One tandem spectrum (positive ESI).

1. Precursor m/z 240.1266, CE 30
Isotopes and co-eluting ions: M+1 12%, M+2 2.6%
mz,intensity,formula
213.8443,6,
195.0686,47,C7H15O4S+ (C2H7N lost)
172.0970,26,C8H14NO3+ (CH8OS lost)
149.0632,38,C6H13O2S+ (C3H9NO2 lost)
124.0394,100,
85.0649,21,C5H9O+ (C4H13NO3S lost)
Assignment: Tentative composition C9H22NO4S+. A better scan would help confirm this. Confidence 0.83. Retention time: 7.6 min.

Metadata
Source: Arabidopsis thaliana
Mass spectrometer: Thermo Q Exactive HF hybrid Orbitrap
Method: HILIC amide, positive mode
Material: plant tissue
Data set: Arabidopsis Nit1 knockout metabolomics
Accession: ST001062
